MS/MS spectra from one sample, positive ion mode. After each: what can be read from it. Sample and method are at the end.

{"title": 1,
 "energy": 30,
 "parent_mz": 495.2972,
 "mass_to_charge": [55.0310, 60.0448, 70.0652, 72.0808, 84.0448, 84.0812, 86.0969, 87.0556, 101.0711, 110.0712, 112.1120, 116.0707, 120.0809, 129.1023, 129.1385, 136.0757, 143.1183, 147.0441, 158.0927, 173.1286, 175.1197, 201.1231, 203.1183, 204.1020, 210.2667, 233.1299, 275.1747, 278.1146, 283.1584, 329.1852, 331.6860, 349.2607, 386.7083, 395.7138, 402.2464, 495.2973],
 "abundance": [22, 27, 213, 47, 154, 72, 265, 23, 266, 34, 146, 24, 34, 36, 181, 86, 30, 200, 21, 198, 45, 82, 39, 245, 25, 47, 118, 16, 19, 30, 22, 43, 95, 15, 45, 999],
 "ann": ["", "C2H6NO+", "C4H8N+", "C4H10N+", "C4H6NO+", "C5H10N+", "C5H12N+", "C3H7N2O+", "C4H9N2O+", "C5H8N3+", "C7H14N+", "C5H10NO2+", "C8H10N+", "C6H13N2O+", "C7H17N2+", "C8H10NO+", "C7H15N2O+", "C9H7O2+", "C6H12N3O2+", "C8H17N2O2+", "C6H15N4O2+", "C9H17N2O3+", "C12H15N2O+", "C12H14NO2+", "", "", "C16H23N2O2+", "C13H16N3O4+", "", "C19H25N2O3+", "", "C19H33N4O2+", "", "", "", "C28H39N4O4+ precursor"]}
Tentative composition C28H39N4O4+. This spectrum alone may not be enough to confirm it. Confidence 0.64. The spectrum may be mixed. RT 7.2 min.
Candidates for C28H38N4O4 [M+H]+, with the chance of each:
O=C1CC(c2ccc(O)cc2)NCCCNCCCCN(C(=O)C=Cc2ccc(O)cc2)CCCN1: 0.16
none of these: 0.84

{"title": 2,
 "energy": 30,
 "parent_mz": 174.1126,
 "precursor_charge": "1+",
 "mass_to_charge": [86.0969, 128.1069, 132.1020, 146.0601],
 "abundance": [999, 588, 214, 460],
 "ann": ["C5H12N+ loss of C3H4O3", "C7H14NO+ loss of CH2O2", "C6H14NO2+ loss of C2H2O", ""]}
Tentatively N-acetyl-l-leucine, CC(=O)NC(CC(C)C)C(=O)O or a related isomer (C8H15NO3, [M+H]+). Likely class: Carboxylic acids and derivatives. Confidence 0.62. RT 7.1 min.
Candidates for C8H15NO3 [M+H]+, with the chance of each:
N-acetyl-l-leucine, CC(=O)NC(CC(C)C)C(=O)O: 0.62
N-Acetyl-allo-isoleucine, CCC(C)C(NC(C)=O)C(=O)O: 0.06
N-acetyl-d-norleucine, CCCCC(NC(C)=O)C(=O)O: 0.06
none of these: 0.26

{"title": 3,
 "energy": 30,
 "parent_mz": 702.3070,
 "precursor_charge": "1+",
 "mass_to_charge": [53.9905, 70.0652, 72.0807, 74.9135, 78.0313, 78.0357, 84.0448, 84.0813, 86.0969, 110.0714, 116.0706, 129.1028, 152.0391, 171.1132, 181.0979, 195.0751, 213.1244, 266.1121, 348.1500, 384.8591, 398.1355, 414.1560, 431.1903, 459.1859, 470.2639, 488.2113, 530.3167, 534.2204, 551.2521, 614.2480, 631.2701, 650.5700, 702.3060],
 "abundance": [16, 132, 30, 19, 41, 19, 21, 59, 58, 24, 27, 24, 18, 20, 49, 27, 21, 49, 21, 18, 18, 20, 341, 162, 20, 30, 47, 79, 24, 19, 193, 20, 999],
 "ann": ["", "C4H8N+", "C4H10N+", "", "C3H5NNa+", "", "C4H6NO+", "C5H10N+", "C5H12N+", "C5H8N3+", "C5H10NO2+", "C6H13N2O+", "", "C8H15N2O2+", "C9H13N2O2+", "", "", "", "", "", "C20H20N3O6+", "", "", "", "", "", "", "", "", "C29H36N5O10+ loss of CH9N2NaO", "C27H40N6NaO10+ loss of C3H5NO", "", "C30H45N7NaO11+ precursor"]}
Likely formula C30H45N7O11 ([M+Na]+, ion C30H45N7NaO11+). This ion alone may not settle the call. Confidence 0.75. RT 7.1 min.

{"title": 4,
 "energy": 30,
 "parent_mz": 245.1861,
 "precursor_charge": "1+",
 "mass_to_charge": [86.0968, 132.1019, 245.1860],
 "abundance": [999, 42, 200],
 "ann": ["C5H12N+", "C6H14NO2+", "C12H25N2O3+ precursor"]}
Tentatively Leucylleucine, CC(C)CC(N)C(=O)NC(CC(C)C)C(=O)O or a related isomer (C12H24N2O3, [M+H]+). Likely class: Carboxylic acids and derivatives. Confidence 0.67. RT 7.1 min.
Candidates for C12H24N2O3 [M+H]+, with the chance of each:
Leucylleucine, CC(C)CC(N)C(=O)NC(CC(C)C)C(=O)O: 0.27
H-Leu-Ile-OH, CCC(C)C(NC(=O)C(N)CC(C)C)C(=O)O: 0.07
H-Ile-Leu-OH, CCC(C)C(N)C(=O)NC(CC(C)C)C(=O)O: 0.04
none of these: 0.62

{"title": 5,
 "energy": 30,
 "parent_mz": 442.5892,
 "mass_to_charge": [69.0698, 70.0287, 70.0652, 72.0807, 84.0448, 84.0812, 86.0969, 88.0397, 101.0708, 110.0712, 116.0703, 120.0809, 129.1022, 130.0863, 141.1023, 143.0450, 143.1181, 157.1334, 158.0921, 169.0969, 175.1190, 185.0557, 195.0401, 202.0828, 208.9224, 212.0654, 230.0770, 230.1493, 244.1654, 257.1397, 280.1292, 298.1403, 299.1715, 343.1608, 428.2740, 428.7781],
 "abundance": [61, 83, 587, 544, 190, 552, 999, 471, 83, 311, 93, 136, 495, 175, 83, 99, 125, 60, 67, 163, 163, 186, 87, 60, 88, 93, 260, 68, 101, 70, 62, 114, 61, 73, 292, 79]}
Low-mass fragments fit 169.0969 C8H13N2O2+, 158.0921 C6H12N3O2+, 157.1334 C8H17N2O+, 143.1181 C7H15N2O+, 143.0450 C5H7N2O3+, 141.1023 C7H13N2O+, 130.0863 C6H12NO2+, 129.1022 C6H13N2O+, 120.0809 C8H10N+, 116.0703 C5H10NO2+, 110.0712 C5H8N3+, 101.0708 C4H9N2O+, 88.0397 C3H6NO2+, 86.0969 C5H12N+, 84.0812 C5H10N+, 84.0448 C4H6NO+, 72.0807 C4H10N+, 70.0652 C4H8N+, 70.0287 C3H4NO+, 69.0698 C5H9+. The spectrum may be mixed. RT 7.1 min.

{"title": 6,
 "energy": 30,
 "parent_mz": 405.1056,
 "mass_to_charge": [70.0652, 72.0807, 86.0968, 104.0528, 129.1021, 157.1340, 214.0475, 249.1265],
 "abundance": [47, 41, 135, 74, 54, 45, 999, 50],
 "ann": ["C4H8N+", "C4H10N+", "", "", "", "", "C10H9NNaO3+", ""]}
Tentative composition C20H18N2NaO6+. Confidence 0.54. RT 7.2 min.

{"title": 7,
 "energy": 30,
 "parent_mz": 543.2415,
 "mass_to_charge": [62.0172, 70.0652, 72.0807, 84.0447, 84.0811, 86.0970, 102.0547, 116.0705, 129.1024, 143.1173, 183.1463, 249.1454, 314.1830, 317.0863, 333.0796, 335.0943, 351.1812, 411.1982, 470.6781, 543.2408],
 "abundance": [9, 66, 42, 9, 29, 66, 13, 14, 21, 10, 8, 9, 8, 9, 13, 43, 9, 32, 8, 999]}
Low-mass fragments fit 129.1024 C6H13N2O+, 116.0705 C5H10NO2+, 102.0547 C4H8NO2+, 86.0970 C5H12N+, 84.0811 C5H10N+, 84.0447 C4H6NO+, 72.0807 C4H10N+, 70.0652 C4H8N+. Candidate ion formulas, none certain: C22H35N6O10+ (score 0.08, explains 86%). RT 7.2 min.

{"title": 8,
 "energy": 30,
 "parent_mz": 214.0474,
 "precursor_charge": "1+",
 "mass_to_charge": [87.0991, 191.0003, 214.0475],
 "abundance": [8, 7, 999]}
The ion is C10H9NNaO3+. This ion alone may not settle the call. RT 7.2 min.

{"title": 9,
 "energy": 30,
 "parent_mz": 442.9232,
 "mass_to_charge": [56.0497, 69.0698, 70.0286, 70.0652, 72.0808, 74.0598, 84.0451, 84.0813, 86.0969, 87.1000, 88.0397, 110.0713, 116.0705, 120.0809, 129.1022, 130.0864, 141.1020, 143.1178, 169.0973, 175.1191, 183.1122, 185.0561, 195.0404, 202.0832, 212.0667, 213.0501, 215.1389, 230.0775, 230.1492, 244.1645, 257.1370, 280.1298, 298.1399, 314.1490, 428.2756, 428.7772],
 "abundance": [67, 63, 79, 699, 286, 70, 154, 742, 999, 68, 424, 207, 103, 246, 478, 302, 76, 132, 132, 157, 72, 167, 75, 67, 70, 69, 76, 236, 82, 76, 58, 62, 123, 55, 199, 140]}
Low-mass fragments fit 169.0973 C8H13N2O2+, 143.1178 C7H15N2O+, 141.1020 C7H13N2O+, 130.0864 C6H12NO2+, 129.1022 C6H13N2O+, 120.0809 C8H10N+, 116.0705 C5H10NO2+, 110.0713 C5H8N3+, 88.0397 C3H6NO2+, 86.0969 C5H12N+, 84.0813 C5H10N+, 74.0598 C3H8NO+, 72.0808 C4H10N+, 70.0652 C4H8N+, 70.0286 C3H4NO+, 69.0698 C5H9+, 56.0497 C3H6N+. The spectrum may be mixed. RT 7.1 min.

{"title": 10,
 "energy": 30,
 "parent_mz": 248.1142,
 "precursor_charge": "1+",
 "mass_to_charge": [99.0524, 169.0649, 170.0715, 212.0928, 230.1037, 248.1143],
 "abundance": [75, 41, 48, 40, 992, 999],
 "ann": ["", "", "C10H8N3+ loss of CH6N2O2", "C11H10N5+ loss of 2 H2O", "C11H12N5O+ loss of H2O", "C11H14N5O2+ precursor"]}
Tentative composition C11H14N5O2+. Confidence 0.68. RT 7.2 min.

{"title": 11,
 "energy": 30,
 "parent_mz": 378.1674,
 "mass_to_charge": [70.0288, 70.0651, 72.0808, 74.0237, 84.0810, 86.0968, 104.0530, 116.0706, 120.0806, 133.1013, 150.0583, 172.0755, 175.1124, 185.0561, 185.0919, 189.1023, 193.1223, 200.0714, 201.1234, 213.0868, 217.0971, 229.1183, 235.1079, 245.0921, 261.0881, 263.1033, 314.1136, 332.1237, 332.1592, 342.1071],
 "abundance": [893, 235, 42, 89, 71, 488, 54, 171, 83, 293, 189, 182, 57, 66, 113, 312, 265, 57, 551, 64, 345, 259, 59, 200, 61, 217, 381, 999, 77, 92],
 "ann": ["C3H4NO+", "C4H8N+", "C4H10N+", "C2H4NO2+", "C5H10N+", "C5H12N+", "", "C5H10NO2+", "C8H10N+", "C10H13+", "", "C11H10NO+", "C12H15O+", "C7H9N2O4+", "C8H13N2O3+", "C11H13N2O+", "C12H17O2+", "C12H10NO2+", "C9H17N2O3+", "C9H13N2O4+", "C12H13N2O2+", "C10H17N2O4+", "C12H15N2O3+", "C13H13N2O3+", "C13H13N2O4+", "C13H15N2O4+", "C16H16N3O4+ loss of C2H8O2", "C16H18N3O5+ loss of C2H6O", "", ""]}
Tentatively Asp-Phe-Pro, NC(CC(=O)O)C(=O)NC(Cc1ccccc1)C(=O)N1CCCC1C(=O)O or a related isomer (C18H23N3O6, [M+H]+). Confidence 0.63. The spectrum may be mixed. RT 7.1 min.
Candidates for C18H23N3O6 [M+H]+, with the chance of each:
Asp-Phe-Pro, NC(CC(=O)O)C(=O)NC(Cc1ccccc1)C(=O)N1CCCC1C(=O)O: 0.63
none of these: 0.37

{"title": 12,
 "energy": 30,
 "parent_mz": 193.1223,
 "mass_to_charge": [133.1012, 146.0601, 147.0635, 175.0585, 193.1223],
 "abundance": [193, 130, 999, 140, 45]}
The ion is C12H17O2+. A better scan would help confirm this. Some main peaks are unassigned, so the spectrum may be mixed. The spectrum may be mixed. RT 7.2 min.

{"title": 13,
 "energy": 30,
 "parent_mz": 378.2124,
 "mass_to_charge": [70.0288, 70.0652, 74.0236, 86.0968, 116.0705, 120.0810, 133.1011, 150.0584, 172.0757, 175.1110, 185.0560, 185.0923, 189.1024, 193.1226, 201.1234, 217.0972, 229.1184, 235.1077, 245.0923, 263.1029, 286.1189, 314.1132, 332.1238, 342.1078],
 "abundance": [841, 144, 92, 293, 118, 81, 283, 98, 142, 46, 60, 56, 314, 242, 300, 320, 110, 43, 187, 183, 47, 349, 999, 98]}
Tentative composition C17H32NO8+. This spectrum alone may not be enough to confirm it. Some main peaks are unassigned, so the spectrum may be mixed. The spectrum may be mixed. RT 7.1 min.

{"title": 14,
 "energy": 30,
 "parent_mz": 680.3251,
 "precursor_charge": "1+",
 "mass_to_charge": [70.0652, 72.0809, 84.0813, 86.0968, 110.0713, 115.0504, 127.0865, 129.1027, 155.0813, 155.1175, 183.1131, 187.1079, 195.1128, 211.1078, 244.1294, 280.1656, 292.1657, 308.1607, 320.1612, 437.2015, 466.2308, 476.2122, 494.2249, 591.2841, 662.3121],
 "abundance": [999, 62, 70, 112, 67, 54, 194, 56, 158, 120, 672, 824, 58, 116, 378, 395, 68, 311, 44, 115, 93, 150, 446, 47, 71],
 "ann": ["C4H8N+", "C4H10N+", "C5H10N+", "C5H12N+", "C5H8N3+", "C4H7N2O2+", "C6H11N2O+", "C6H13N2O+", "C7H11N2O2+", "C8H15N2O+", "C9H15N2O2+", "C8H15N2O3+", "C10H15N2O2+", "C10H15N2O3+", "C10H18N3O4+", "C14H22N3O3+", "C15H22N3O3+", "C15H22N3O4+", "", "C19H33O11+", "C21H32N5O7+", "C21H34NO11+", "C22H32N5O8+", "", ""]}
Likely formula C30H45N7O11 ([M+H]+, ion C30H46N7O11+). Likely class: Polypeptides. Confidence 0.80. RT 7.1 min.

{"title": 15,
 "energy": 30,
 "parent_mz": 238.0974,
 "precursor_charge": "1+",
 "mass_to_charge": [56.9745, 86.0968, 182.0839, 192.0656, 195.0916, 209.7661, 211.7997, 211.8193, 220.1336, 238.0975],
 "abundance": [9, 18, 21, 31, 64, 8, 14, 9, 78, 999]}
Neutral losses: HNCO to 195.0916. Low-mass fragments fit 86.0968 C5H12N+. RT 7.1 min.

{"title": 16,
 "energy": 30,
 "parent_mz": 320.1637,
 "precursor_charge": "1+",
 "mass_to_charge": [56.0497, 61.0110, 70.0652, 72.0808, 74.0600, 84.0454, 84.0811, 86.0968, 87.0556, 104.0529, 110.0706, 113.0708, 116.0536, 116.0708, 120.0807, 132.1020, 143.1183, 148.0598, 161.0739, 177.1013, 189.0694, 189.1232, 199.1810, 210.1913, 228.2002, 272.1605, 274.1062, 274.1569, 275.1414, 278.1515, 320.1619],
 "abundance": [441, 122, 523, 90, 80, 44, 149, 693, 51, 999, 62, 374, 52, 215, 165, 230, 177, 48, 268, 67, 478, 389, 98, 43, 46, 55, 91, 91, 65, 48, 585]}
Candidate ion formulas, none certain: C13H26N3O4S+ (score 0.85, explains 86%). If right, neutral C13H25N3O4S, [M+H]+. Assuming C13H26N3O4S+: fragment formulas: 272.1605 C12H22N3O4+, 199.1810 C11H23N2O+, 189.1232 C8H17N2O3+, 189.0694 C7H13N2O2S+, 161.0739 C6H13N2OS+, 148.0598 C5H10NO4+, 143.1183 C7H15N2O+, 132.1020 C6H14NO2+, 120.0807 C8H10N+, 116.0708 C5H10NO2+, 116.0536 C5H10NS+, 113.0708 C5H9N2O+, 110.0706 C5H8N3+, 104.0529 C4H10NS+, 87.0556 C3H7N2O+, 86.0968 C5H12N+, 84.0811 C5H10N+, 84.0454 C4H6NO+, 74.0600 C3H8NO+, 72.0808 C4H10N+, 70.0652 C4H8N+, 61.0110 C2H5S+, 56.0497 C3H6N+. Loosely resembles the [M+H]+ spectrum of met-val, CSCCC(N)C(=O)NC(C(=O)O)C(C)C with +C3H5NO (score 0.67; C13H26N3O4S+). RT 7.2 min.

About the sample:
Instrument: Thermo Q Exactive Orbitrap
Run type: pooled QC
Sample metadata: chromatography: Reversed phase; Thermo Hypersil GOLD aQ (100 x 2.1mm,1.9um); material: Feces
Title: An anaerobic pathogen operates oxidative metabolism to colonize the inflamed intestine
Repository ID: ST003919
